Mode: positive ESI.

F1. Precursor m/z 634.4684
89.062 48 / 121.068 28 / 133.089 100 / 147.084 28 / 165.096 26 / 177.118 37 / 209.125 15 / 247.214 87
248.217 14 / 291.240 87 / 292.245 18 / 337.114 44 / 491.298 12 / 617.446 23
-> Mass differences fit NH3 to 617.446. Elutes at 428 s.

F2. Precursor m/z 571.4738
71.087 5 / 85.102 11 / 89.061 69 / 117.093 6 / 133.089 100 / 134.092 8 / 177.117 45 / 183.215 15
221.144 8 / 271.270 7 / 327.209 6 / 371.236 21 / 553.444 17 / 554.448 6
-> By mass alone: 89.061 C4H9O2+, 85.102 C6H13+, 71.087 C5H11+. Elutes at 457 s.

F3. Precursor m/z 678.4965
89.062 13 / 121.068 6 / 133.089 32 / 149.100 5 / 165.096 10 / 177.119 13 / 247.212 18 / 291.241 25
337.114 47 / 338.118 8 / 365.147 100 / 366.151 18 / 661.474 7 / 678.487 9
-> Candidate ion formulas, none certain: C36H72NO8S+ 0.17. By mass alone: 89.062 C4H9O2+. Elutes at 428 s.

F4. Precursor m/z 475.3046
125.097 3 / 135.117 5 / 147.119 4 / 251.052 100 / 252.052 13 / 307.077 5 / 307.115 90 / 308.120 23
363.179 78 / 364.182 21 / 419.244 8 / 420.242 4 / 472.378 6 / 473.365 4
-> Candidate ion formulas, none certain: C26H44NaO6+ 0.17. Elutes at 490 s.

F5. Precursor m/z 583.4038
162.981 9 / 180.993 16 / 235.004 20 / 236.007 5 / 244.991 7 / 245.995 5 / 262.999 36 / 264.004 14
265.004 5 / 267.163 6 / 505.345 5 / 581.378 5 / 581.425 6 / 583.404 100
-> Unknown. Elutes at 492 s.

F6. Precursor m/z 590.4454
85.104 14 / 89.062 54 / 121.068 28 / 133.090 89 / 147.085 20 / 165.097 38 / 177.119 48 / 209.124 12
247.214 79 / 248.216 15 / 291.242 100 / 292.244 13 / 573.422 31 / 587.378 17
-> Mass differences fit NH3 to 573.422. Elutes at 430 s.

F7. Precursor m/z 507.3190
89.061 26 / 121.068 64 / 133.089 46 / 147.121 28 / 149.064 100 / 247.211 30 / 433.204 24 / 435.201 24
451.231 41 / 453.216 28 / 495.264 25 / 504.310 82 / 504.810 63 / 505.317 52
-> By mass alone: 89.061 C4H9O2+. Elutes at 425 s.

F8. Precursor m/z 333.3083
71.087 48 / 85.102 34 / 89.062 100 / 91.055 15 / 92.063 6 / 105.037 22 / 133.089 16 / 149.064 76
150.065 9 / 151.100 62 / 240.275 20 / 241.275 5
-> By mass alone: 85.102 C6H13+, 71.087 C5H11+. Elutes at 453 s.

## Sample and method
Species: Homo sapiens
Acquired on: maXis
Preparation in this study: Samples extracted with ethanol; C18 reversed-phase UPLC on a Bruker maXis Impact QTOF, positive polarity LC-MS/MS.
Method: C18 RP-UPLC maXis Impact positive mode
Clinical group: healthy late preterm infant
Material: oral cavity swab
